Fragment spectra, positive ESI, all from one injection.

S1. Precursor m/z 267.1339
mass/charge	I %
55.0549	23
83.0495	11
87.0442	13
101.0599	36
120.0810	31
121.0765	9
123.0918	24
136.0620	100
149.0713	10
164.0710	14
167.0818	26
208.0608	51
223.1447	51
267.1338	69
Best ion formula, uncertain: C13H19N2O4+. Another ion of the same compound would help confirm this. (p = 0.86). It comes off at 0.4 min.
Peak assignments: 267.1338 precursor | 223.1447 C12H19N2O2+ (loss of CO2) | 208.0608 C10H10NO4+ (loss of C3H9N) | 167.0818 C8H11N2O2+ | 164.0710 C9H10NO2+ | 149.0713 C8H9N2O+ | 123.0918 C7H11N2+ | 121.0765 C7H9N2+ | 120.0810 C8H10N+ | 101.0599 C5H9O2+ | 87.0442 C4H7O2+ | 83.0495 C5H7O+ | 55.0549 C4H7+

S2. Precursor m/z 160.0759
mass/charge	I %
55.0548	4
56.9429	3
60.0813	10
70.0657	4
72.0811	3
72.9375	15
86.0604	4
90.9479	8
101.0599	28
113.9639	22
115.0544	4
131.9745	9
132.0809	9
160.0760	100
Best ion formula, uncertain: C10H10NO+. It comes off at 0.4 min.

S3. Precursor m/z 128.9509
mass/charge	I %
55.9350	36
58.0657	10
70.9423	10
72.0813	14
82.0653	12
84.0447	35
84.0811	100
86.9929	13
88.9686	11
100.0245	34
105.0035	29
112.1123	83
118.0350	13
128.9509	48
No confident formula. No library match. It comes off at 0.4 min.

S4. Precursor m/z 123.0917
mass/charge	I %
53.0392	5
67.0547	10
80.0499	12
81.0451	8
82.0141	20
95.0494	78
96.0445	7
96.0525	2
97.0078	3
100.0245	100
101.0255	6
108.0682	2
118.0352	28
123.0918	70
Best ion formula, uncertain: C7H11N2+. A better scan would help confirm this. Some main peaks are unassigned, so the spectrum may be mixed. It comes off at 0.4 min.

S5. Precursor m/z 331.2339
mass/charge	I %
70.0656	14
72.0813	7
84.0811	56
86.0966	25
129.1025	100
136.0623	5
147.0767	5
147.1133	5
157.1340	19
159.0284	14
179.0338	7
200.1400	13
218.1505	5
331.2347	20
[M+H]+ of C15H30N4O4; a weak lead is alanylisoleucyllysine, CCC(C)C(NC(=O)C(C)N)C(=O)NC(CCCCN)C(=O)O or something close to it. (p = 0.52). It comes off at 0.4 min.
Peak assignments: 331.2347 precursor | 218.1505 C9H20N3O3+ | 200.1400 C9H18N3O2+ | 179.0338 C9H7O4+ | 159.0284 C4H5N3O4+• | 157.1340 C8H17N2O+ | 147.1133 C6H15N2O2+ | 147.0767 C5H11N2O3+ | 129.1025 C6H13N2O+ | 86.0966 C5H12N+ | 84.0811 C5H10N+ | 72.0813 C4H10N+ | 70.0656 C4H8N+

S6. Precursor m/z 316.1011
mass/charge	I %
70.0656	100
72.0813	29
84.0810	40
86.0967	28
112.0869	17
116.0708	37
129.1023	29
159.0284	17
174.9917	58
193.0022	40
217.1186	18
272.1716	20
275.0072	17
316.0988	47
[M+Na]+ of C11H19NO8; a weak lead is N-Acetylmuramic Acid, CC(=O)NC1C(O)OC(CO)C(O)C1OC(C)C(=O)O or something close to it. A better scan would help confirm this. (p = 0.60). It comes off at 0.4 min.
Peak assignments: 316.0988 precursor | 159.0284 C6H7O5+ | 116.0708 C5H10NO2+ | 86.0967 C5H12N+ | 84.0810 C5H10N+ | 72.0813 C4H10N+ | 70.0656 C4H8N+
Structure candidates for C11H19NO8 [M+Na]+, most likely first: N-Acetylmuramic Acid, CC(=O)NC1C(O)OC(CO)C(O)C1OC(C)C(=O)O, p=41% | something else, p=59%

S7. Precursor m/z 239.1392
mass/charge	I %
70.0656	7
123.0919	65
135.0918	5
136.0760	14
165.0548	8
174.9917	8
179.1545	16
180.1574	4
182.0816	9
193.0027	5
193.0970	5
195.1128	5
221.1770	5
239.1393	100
C12H19N2O3+; most likely C12H18N2O3 as [M+H]+. No structure assigned. (p = 0.82). It comes off at 0.5 min.
Peak assignments: 239.1393 precursor | 195.1128 C10H15N2O2+ (loss of C2H4O) | 193.0970 C10H13N2O2+ (loss of C2H6O) | 182.0816 C9H12NO3+ (loss of C3H7N) | 165.0548 C9H9O3+ (loss of C3H10N2) | 136.0760 C8H10NO+ | 135.0918 C8H11N2+ | 123.0919 C7H11N2+ | 70.0656 C4H8N+
Structure candidates for C12H18N2O3 [M+H]+, most likely first: NCCCNC(Cc1ccc(O)cc1)C(=O)O, p=37% | something else, p=63%

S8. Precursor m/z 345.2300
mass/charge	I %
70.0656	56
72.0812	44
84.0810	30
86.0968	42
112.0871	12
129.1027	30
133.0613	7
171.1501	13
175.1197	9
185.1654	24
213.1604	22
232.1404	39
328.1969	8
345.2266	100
Low-mass fragments fit 171.1501 C9H19N2O+, 129.1027 C6H13N2O+, 112.0871 C5H10N3+, 86.0968 C5H12N+, 84.0810 C5H10N+, 72.0812 C4H10N+, 70.0656 C4H8N+. No confident formula. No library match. It comes off at 0.5 min.

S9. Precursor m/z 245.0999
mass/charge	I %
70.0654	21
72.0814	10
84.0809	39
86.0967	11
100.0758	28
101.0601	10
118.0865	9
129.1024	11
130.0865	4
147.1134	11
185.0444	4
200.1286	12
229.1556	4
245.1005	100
Low-mass fragments fit 129.1024 C6H13N2O+, 101.0601 C5H9O2+, 100.0758 C5H10NO+, 86.0967 C5H12N+, 84.0809 C5H10N+, 72.0814 C4H10N+, 70.0654 C4H8N+. No confident formula. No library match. It comes off at 0.5 min.

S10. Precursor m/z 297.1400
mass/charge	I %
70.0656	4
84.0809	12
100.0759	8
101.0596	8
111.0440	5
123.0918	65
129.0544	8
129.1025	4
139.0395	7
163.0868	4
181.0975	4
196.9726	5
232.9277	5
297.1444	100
Low-mass fragments fit 129.1025 C6H13N2O+, 123.0918 C7H11N2+, 101.0596 C5H9O2+, 100.0759 C5H10NO+, 84.0809 C5H10N+, 70.0656 C4H8N+. No confident formula. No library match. It comes off at 0.5 min.

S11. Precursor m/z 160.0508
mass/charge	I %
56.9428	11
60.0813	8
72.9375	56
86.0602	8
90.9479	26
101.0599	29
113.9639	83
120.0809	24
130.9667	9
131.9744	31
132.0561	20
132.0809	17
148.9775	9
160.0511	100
Best ion formula, uncertain: C8H6N3O+. Another ion of the same compound would help confirm this. It comes off at 0.5 min.

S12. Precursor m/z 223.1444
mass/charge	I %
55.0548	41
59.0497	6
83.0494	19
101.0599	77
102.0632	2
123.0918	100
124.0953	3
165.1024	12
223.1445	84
Best ion formula, uncertain: C12H19N2O2+. (p = 0.84). It comes off at 0.5 min.
Peak assignments: 223.1445 precursor | 165.1024 C9H13N2O+ (loss of C3H6O) | 123.0918 C7H11N2+ | 101.0599 C5H9O2+ | 83.0494 C5H7O+ | 59.0497 C3H7O+ | 55.0548 C4H7+

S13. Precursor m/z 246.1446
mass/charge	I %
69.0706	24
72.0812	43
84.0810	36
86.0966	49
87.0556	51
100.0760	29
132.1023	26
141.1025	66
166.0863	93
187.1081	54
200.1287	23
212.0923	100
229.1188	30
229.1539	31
C10H20N3O4+; most likely C10H19N3O4 as [M+H]+. No structure assigned. (p = 0.93). It comes off at 0.5 min.
Peak assignments: 229.1188 C10H17N2O4+ (loss of NH3) | 187.1081 C8H15N2O3+ (loss of C2H5NO) | 166.0863 C9H12NO2+ (loss of CH8N2O2) | 141.1025 C7H13N2O+ | 132.1023 C6H14NO2+ | 100.0760 C5H10NO+ | 87.0556 C3H7N2O+ | 86.0966 C5H12N+ | 84.0810 C5H10N+ | 72.0812 C4H10N+ | 69.0706 C5H9+
Structure candidates for C10H19N3O4 [M+H]+, most likely first: Asparaginyl-Isoleucine, CCC(C)C(NC(=O)C(N)CC(N)=O)C(=O)O, p=18% | Asn-Leu, CC(C)CC(NC(=O)C(N)CC(N)=O)C(=O)O, p=4% | something else, p=78%

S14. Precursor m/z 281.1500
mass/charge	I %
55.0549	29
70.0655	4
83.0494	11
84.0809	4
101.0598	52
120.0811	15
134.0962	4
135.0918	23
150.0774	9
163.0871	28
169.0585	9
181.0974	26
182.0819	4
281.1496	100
Best ion formula, uncertain: C14H21N2O4+. Another ion of the same compound would help confirm this. (p = 0.87). It comes off at 0.5 min.
Peak assignments: 281.1496 precursor | 182.0819 C9H12NO3+ (loss of C5H9NO) | 181.0974 C9H13N2O2+ | 163.0871 C9H11N2O+ | 135.0918 C8H11N2+ | 134.0962 C9H12N+ | 120.0811 C8H10N+ | 101.0598 C5H9O2+ | 84.0809 C5H10N+ | 83.0494 C5H7O+ | 70.0655 C4H8N+ | 55.0549 C4H7+

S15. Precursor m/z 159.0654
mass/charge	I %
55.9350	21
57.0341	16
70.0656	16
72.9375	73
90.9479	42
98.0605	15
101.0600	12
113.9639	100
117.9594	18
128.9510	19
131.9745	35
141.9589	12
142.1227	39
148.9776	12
Low-mass fragments fit 101.0600 C5H9O2+, 98.0605 C5H8NO+, 57.0341 C3H5O+. No confident formula. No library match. It comes off at 0.5 min.

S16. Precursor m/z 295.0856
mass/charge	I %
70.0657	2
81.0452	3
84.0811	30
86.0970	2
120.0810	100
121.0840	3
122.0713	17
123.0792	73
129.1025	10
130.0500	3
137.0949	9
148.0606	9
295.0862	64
C12H15N4O3S+; most likely C12H14N4O3S as [M+H]+. No structure assigned. (p = 0.70). It comes off at 0.5 min.
Peak assignments: 295.0862 precursor | 123.0792 C6H9N3+• | 122.0713 C6H8N3+ | 120.0810 C8H10N+ | 84.0811 C5H10N+
Structure candidates for C12H14N4O3S [M+H]+, most likely first: Cc1ncc(Cn2c(C)c(CC(=O)O)sc2=O)c(N)n1 (in silico), p=13% | something else, p=87%

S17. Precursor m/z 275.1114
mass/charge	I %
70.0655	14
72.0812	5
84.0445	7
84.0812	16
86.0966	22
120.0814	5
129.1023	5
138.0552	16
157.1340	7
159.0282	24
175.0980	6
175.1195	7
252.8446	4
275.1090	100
Low-mass fragments fit 138.0552 C7H8NO2+, 129.1023 C6H13N2O+, 120.0814 C8H10N+, 86.0966 C5H12N+, 84.0812 C5H10N+, 84.0445 C4H6NO+, 72.0812 C4H10N+, 70.0655 C4H8N+. No confident formula. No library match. It comes off at 0.5 min.

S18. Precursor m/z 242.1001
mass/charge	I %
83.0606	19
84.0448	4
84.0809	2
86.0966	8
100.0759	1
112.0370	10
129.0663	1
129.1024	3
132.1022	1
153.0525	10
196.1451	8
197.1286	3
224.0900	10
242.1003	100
Likely pantothenic acid, CC(C)(CO)C(O)C(=O)NCCC(=O)O (C9H17NO5, [M+Na]+). (p = 0.87). It comes off at 0.5 min.
Peak assignments: 242.1003 precursor | 224.0900 C9H15NNaO4+ (loss of H2O) | 153.0525 C6H10NaO3+ (loss of C3H7NO2) | 132.1022 C6H14NO2+ | 112.0370 C3H7NNaO2+ | 100.0759 C5H10NO+ | 86.0966 C5H12N+ | 84.0809 C5H10N+ | 84.0448 C4H6NO+
Structure candidates for C9H17NO5 [M+Na]+, most likely first: pantothenic acid, CC(C)(CO)C(O)C(=O)NCCC(=O)O, p=87% | something else, p=13%

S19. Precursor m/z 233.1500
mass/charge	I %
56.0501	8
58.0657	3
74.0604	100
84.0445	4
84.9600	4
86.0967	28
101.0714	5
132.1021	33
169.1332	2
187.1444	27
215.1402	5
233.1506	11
C10H21N2O4+; most likely C10H20N2O4 as [M+H]+. No structure assigned. (p = 0.99). It comes off at 0.5 min.
Peak assignments: 233.1506 precursor | 215.1402 C10H19N2O3+ (loss of H2O) | 187.1444 C9H19N2O2+ (loss of CH2O2) | 132.1021 C6H14NO2+ | 101.0714 C4H9N2O+ | 86.0967 C5H12N+ | 74.0604 C3H8NO+ | 56.0501 C3H6N+
Structure candidates for C10H20N2O4 [M+H]+, most likely first: Threonylleucine, CC(C)CC(NC(=O)C(N)C(C)O)C(=O)O, p=30% | Thr-Ile, CCC(C)C(NC(=O)C(N)C(C)O)C(=O)O, p=10% | something else, p=60%

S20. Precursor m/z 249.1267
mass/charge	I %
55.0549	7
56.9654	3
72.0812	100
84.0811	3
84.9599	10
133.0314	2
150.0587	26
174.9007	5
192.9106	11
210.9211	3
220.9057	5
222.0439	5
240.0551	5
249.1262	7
[M+H]+ of C10H20N2O3S; a weak lead is CSCCC(NC(=O)C(N)C(C)C)C(=O)O or something close to it. Likely class: Carboxylic acids and derivatives. (p = 0.67). It comes off at 0.5 min.
Peak assignments: 249.1262 precursor | 150.0587 C5H12NO2S+ (loss of C5H9NO) | 72.0812 C4H10N+ | 55.0549 C4H7+
Structure candidates for C10H20N2O3S [M+H]+, most likely first: CSCCC(NC(=O)C(N)C(C)C)C(=O)O, p=49% | something else, p=51%

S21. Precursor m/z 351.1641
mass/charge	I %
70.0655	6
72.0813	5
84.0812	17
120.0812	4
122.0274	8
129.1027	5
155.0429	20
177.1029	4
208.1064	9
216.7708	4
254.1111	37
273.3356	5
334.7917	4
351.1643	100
[M+Na]+ of C14H24N4O5; a weak lead is Asn-Val-Pro, CC(C)C(NC(=O)C(N)CC(N)=O)C(=O)N1CCCC1C(=O)O or something close to it. (p = 0.58). It comes off at 0.5 min.
Peak assignments: 351.1643 precursor | 254.1111 C9H17N3NaO4+ (loss of C5H7NO) | 208.1064 C8H15N3NaO2+ | 177.1029 C10H13N2O+ | 155.0429 C4H8N2NaO3+ | 129.1027 C6H13N2O+ | 120.0812 C8H10N+ | 84.0812 C5H10N+ | 72.0813 C4H10N+ | 70.0655 C4H8N+
Structure candidates for C14H24N4O5 [M+Na]+, most likely first: Asn-Val-Pro, CC(C)C(NC(=O)C(N)CC(N)=O)C(=O)N1CCCC1C(=O)O, p=58% | something else, p=42%

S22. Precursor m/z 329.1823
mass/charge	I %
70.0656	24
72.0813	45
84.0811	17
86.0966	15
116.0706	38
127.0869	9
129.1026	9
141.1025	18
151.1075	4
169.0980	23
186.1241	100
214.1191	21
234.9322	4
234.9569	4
[M+H]+ of C14H24N4O5; a weak lead is Asn-Val-Pro, CC(C)C(NC(=O)C(N)CC(N)=O)C(=O)N1CCCC1C(=O)O or something close to it. (p = 0.60). It comes off at 0.5 min.
Peak assignments: 214.1191 C9H16N3O3+ | 186.1241 C8H16N3O2+ | 169.0980 C8H13N2O2+ | 141.1025 C7H13N2O+ | 129.1026 C6H13N2O+ | 127.0869 C6H11N2O+ | 116.0706 C5H10NO2+ | 86.0966 C5H12N+ | 84.0811 C5H10N+ | 72.0813 C4H10N+ | 70.0656 C4H8N+
Structure candidates for C14H24N4O5 [M+H]+, most likely first: Asn-Val-Pro, CC(C)C(NC(=O)C(N)CC(N)=O)C(=O)N1CCCC1C(=O)O, p=60% | something else, p=40%

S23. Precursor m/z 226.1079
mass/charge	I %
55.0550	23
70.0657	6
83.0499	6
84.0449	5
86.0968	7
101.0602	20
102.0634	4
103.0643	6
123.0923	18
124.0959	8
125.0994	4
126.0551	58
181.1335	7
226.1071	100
C11H16NO4+; most likely C11H15NO4 as [M+H]+. No structure assigned. (p = 0.89). It comes off at 0.5 min.
Peak assignments: 226.1071 precursor | 126.0551 C6H8NO2+ | 101.0602 C5H9O2+ | 86.0968 C5H12N+ | 84.0449 C4H6NO+ | 83.0499 C5H7O+ | 70.0657 C4H8N+ | 55.0550 C4H7+
Structure candidates for C11H15NO4 [M+H]+, most likely first: 5-(3-hydroxy-2-methyl-4-oxo-1-pyridinyl)pentanoic acid, Cc1c(O)c(=O)ccn1CCCCC(=O)O, p=9% | Cc1cc(O)cc(=O)n1CCCCC(=O)O (in silico), p=5% | something else, p=86%

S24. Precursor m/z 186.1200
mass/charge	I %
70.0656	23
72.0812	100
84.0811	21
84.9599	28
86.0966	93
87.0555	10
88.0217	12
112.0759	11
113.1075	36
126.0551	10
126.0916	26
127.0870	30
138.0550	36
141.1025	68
Low-mass fragments fit 113.1075 C6H13N2+, 86.0966 C5H12N+, 72.0812 C4H10N+. No confident formula. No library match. It comes off at 0.5 min.

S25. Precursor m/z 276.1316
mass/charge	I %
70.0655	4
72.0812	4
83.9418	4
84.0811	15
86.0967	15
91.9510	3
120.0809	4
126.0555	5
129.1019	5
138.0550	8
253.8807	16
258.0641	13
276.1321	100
C12H19N3NaO3+; most likely C12H19N3O3 as [M+Na]+. No structure assigned. Another ion of the same compound would help confirm this. (p = 0.91). It comes off at 0.5 min.
Peak assignments: 276.1321 precursor | 138.0550 C7H8NO2+ | 129.1019 C6H13N2O+ | 126.0555 C6H8NO2+ | 120.0809 C8H10N+ | 86.0967 C5H12N+ | 84.0811 C5H10N+ | 72.0812 C4H10N+ | 70.0655 C4H8N+

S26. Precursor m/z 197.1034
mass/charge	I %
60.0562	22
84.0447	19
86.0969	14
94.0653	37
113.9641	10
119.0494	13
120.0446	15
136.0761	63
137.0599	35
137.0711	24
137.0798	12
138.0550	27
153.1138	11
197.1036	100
Best ion formula, uncertain: C8H13N4O2+. (p = 0.75). It comes off at 0.6 min.
Peak assignments: 197.1036 precursor | 153.1138 C7H13N4+ (loss of CO2) | 138.0550 C7H8NO2+ (loss of CH5N3) | 137.0711 C7H9N2O+ (loss of CH4N2O) | 120.0446 C7H6NO+ (loss of CH7N3O) | 94.0653 C6H8N+ | 86.0969 C5H12N+ | 84.0447 C4H6NO+

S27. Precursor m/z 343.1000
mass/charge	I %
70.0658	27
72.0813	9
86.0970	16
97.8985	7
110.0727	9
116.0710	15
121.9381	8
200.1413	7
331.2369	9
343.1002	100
Low-mass fragments fit 116.0710 C5H10NO2+, 86.0970 C5H12N+, 72.0813 C4H10N+, 70.0658 C4H8N+. No confident formula. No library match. It comes off at 0.6 min.

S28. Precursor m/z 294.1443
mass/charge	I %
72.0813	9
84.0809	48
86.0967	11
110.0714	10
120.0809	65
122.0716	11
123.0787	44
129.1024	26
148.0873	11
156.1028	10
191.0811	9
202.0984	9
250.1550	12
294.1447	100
Best ion formula, uncertain: C14H20N3O4+. Another ion of the same compound would help confirm this. (p = 0.59). It comes off at 0.6 min.
Peak assignments: 294.1447 precursor | 250.1550 C13H20N3O2+ (loss of CO2) | 202.0984 C11H12N3O+ (loss of C3H8O3) | 191.0811 C10H11N2O2+ | 156.1028 C8H14NO2+ | 148.0873 C8H10N3+ | 129.1024 C6H13N2O+ | 123.0787 C6H9N3+• | 122.0716 C6H8N3+ | 120.0809 C8H10N+ | 110.0714 C5H8N3+ | 86.0967 C5H12N+ | 84.0809 C5H10N+ | 72.0813 C4H10N+

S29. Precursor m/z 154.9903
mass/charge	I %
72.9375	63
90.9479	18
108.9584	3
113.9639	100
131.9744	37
Reads as inorganic or metal-containing ion. (p = 0.80). It comes off at 0.6 min.

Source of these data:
Sample origin: Rattus norvegicus
Mass spectrometer: Q Exactive
Study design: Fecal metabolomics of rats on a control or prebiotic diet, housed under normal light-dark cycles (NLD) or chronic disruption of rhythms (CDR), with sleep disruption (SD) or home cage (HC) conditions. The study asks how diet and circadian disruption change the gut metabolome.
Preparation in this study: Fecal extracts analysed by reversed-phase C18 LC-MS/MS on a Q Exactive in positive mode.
Run details: setting: chronic disruption of rhythms; treatment: control diet; material: feces
Study: ONR Primary - Rat - fecal
Keywords: ONR, Stool, metabolomics, sleep, GNPS
